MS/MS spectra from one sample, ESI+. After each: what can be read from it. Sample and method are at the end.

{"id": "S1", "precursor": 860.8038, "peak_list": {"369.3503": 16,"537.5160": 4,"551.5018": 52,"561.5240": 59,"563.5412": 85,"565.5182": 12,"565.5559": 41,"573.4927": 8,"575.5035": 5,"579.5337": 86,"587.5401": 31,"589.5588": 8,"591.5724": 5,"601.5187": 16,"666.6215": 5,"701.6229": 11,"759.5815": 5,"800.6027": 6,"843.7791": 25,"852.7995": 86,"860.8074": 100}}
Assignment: Ion C55H106NO5+, likely [M+NH4]+ of C55H102O5; structure open. A better scan would help confirm this. Confidence 0.86. Elutes at 10.9 min.
Peaks:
  860.8074 C55H106NO5+ (precursor)
  843.7791 C55H103O5+ (NH3 lost)
  591.5724 C39H75O3+
  589.5588 C39H73O3+
  587.5401 C39H71O3+
  579.5337 C37H71O4+
  575.5035 C37H67O4+
  565.5559 C37H73O3+
  565.5182 C36H69O4+
  563.5412 C37H71O3+
  561.5240 C37H69O3+
  551.5018 C35H67O4+
  369.3503 C27H45+

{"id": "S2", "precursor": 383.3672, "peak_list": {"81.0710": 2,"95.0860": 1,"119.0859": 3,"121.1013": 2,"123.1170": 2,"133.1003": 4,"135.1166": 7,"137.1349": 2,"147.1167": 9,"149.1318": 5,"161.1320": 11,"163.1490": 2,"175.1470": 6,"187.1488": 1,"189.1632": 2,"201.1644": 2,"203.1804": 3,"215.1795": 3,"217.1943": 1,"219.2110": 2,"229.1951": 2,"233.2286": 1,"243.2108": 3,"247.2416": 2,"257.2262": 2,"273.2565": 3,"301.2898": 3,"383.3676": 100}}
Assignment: The ion is C28H47+. Confidence 1.00. Elutes at 10.9 min.
Peaks:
  383.3676 C28H47+ (precursor)
  301.2898 C22H37+ (C6H10 lost)
  273.2565 C20H33+
  257.2262 C19H29+
  247.2416 C18H31+
  243.2108 C18H27+
  229.1951 C17H25+
  219.2110 C16H27+
  217.1943 C16H25+
  215.1795 C16H23+
  203.1804 C15H23+
  201.1644 C15H21+
  189.1632 C14H21+
  187.1488 C14H19+
  175.1470 C13H19+
  163.1490 C12H19+
  161.1320 C12H17+
  149.1318 C11H17+
  147.1167 C11H15+
  135.1166 C10H15+
  133.1003 C10H13+
  123.1170 C9H15+
  121.1013 C9H13+
  119.0859 C9H11+
  95.0860 C7H11+
  81.0710 C6H9+
Candidates, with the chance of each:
  30% Campesterol, CC(C)C(C)CCC(C)C1CCC2C3CC=C4CC(O)CCC4(C)C3CCC12C as [M+H-H2O]+
  4% 6alpha-hydroxycampestanol, CC(C)C(C)CCC(C)C1CCC2C3CC(O)C4CC(O)CCC4(C)C3CCC12C as [M+H-2H2O]+
  66% other

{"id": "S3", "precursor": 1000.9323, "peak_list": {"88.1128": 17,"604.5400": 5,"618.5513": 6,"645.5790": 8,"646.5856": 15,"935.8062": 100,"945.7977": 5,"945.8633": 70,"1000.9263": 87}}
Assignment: Ion formula probably C64H122NO6+. A better scan would help confirm this. Elutes at 11.0 min.

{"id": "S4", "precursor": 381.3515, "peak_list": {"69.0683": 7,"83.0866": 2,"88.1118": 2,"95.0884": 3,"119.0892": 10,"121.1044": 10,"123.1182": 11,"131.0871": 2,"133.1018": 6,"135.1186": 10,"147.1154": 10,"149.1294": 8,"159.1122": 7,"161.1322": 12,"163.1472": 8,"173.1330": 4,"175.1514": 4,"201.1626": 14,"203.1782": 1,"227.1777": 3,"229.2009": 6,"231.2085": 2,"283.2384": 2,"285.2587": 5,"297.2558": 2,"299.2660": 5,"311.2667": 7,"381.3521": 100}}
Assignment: The ion is C28H45+. A better scan would help confirm this. Elutes at 11.0 min.

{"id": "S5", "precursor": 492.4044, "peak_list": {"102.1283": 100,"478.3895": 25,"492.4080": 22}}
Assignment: Ion formula probably C30H54NO4+. Confidence 0.50. Elutes at 11.0 min.
Peaks:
  492.4080 C30H54NO4+ (precursor)
  478.3895 C29H52NO4+ (CH2 lost)
  102.1283 C6H16N+

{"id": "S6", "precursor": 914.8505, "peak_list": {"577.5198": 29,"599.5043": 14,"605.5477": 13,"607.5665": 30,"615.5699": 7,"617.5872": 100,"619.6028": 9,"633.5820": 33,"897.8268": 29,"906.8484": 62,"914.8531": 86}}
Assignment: Ion formula probably C59H112NO5+. Elutes at 11.1 min.
Peaks:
  914.8531 C59H112NO5+ (precursor)
  897.8268 C59H109O5+ (NH3 lost)
  633.5820 C41H77O4+
  619.6028 C41H79O3+
  617.5872 C41H77O3+
  615.5699 C41H75O3+
  607.5665 C39H75O4+
  605.5477 C39H73O4+
  577.5198 C37H69O4+

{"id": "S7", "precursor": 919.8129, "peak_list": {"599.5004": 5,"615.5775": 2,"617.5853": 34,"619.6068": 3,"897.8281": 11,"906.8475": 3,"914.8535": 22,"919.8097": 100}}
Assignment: Ion formula probably C59H108NaO5+. Elutes at 11.2 min.
Peaks:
  919.8097 C59H108NaO5+ (precursor)
  619.6068 C41H79O3+

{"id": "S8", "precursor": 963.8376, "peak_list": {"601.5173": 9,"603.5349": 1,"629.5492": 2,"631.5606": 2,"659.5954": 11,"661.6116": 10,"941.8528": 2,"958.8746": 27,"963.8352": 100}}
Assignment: Ion formula probably C61H112NaO6+. Confidence 0.89. Elutes at 11.2 min.
Peaks:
  963.8352 C61H112NaO6+ (precursor)
  631.5606 C39H76NaO4+

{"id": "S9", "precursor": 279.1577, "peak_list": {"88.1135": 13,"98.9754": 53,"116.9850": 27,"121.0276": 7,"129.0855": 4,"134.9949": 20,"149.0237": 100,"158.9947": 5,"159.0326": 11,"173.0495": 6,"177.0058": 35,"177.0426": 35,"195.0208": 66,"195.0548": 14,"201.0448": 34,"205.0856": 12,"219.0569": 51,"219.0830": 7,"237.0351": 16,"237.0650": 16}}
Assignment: Ion C16H23O4+, likely [M+H]+ of C16H22O4; structure open. Much of the strong signal is not assigned to this ion. Elutes at 11.2 min.

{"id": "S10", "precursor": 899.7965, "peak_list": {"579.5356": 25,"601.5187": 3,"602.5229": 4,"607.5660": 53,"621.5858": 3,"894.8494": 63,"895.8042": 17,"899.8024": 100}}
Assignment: Ion formula probably C56H108NaO6+. Elutes at 11.2 min.

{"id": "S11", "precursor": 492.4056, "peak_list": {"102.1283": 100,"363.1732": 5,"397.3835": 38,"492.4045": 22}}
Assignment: Ion formula probably C30H54NO4+. A better scan would help confirm this. Confidence 0.69. Elutes at 11.3 min.
Peaks:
  492.4045 C30H54NO4+ (precursor)
  397.3835 C29H49+ (CH5NO4 lost)
  102.1283 C6H16N+

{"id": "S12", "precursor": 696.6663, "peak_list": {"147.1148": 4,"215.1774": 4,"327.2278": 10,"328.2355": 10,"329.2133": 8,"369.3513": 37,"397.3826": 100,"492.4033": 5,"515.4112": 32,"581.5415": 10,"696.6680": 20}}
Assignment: Ion C47H86NO2+, likely [M+NH4]+ of C47H82O2; structure open. Class: Steroids and steroid derivatives. A better scan would help confirm this. Confidence 0.89. Elutes at 11.3 min.
Peaks:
  696.6680 C47H86NO2+ (precursor)
  397.3826 C29H49+
  369.3513 C27H45+
Candidates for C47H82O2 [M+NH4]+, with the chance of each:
  16% SE 29:1/18:1, CCCCCCC=CCCCCCCCCCC(=O)OC1CCC2(C)C(=CCC3C2CCC2(C)C(C(C)CCC(CC)C(C)C)CCC32)C1
  4% CCCCCCCCCC=CCCCCCCCC(=O)OC1CCC2(C)C(=CCC3C2CCC2(C)C(C(C)CCC(C)C(C)C)CCC32)C1
  80% other

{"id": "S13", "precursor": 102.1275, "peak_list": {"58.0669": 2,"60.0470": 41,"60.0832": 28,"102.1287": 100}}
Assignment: Ion formula probably C6H16N+. Elutes at 11.3 min.

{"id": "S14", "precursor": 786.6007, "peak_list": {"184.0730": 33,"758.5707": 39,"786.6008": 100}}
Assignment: Ion formula probably C44H85NO8P+. Class: Glycerophospholipids. Confidence 0.89. Elutes at 11.3 min.
Peaks:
  786.6008 C44H85NO8P+ (precursor)
  758.5707 C42H81NO8P+ (C2H4 lost)
  184.0730 C5H15NO4P+

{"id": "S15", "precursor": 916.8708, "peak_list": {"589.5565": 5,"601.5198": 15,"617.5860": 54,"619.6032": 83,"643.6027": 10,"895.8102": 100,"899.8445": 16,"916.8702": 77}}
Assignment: The ion is C59H114NO5+. Class: Glycerolipids. Confidence 0.97. Elutes at 11.4 min.
Peaks:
  916.8702 C59H114NO5+ (precursor)
  899.8445 C59H111O5+ (NH3 lost)
  643.6027 C43H79O3+
  619.6032 C41H79O3+
  617.5860 C41H77O3+
  589.5565 C39H73O3+

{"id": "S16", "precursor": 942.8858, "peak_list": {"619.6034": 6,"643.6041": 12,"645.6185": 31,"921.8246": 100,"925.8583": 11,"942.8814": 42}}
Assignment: The ion is C61H116NO5+. Much of the strong signal is not assigned to this ion. Elutes at 11.4 min.

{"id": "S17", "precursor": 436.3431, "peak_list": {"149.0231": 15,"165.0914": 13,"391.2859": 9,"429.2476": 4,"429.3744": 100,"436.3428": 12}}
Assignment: Ion formula probably C26H46NO4+. Much of the strong signal is not assigned to this ion. Elutes at 11.4 min.

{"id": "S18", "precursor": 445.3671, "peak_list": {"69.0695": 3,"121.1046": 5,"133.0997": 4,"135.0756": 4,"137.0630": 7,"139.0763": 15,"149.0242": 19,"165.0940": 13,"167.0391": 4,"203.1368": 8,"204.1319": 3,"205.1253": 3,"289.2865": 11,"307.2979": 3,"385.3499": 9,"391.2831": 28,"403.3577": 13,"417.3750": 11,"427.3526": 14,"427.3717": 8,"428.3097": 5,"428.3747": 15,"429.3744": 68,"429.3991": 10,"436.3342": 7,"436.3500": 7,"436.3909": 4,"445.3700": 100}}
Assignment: Ion formula probably C29H49O3+. Elutes at 11.4 min.

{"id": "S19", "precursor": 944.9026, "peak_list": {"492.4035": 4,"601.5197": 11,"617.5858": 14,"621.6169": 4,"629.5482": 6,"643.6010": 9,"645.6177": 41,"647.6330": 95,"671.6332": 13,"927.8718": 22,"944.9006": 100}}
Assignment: Ion formula probably C61H118NO5+. Elutes at 11.6 min.
Peaks:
  944.9006 C61H118NO5+ (precursor)
  927.8718 C61H115O5+ (NH3 lost)
  671.6332 C45H83O3+
  647.6330 C43H83O3+
  645.6177 C43H81O3+
  643.6010 C43H79O3+
  621.6169 C41H81O3+
  617.5858 C41H77O3+
  492.4035 C30H54NO4+

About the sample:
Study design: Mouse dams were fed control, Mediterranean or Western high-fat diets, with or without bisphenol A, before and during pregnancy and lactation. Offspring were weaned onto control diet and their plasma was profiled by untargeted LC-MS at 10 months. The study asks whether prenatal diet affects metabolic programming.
Run type: pooled QC
Study: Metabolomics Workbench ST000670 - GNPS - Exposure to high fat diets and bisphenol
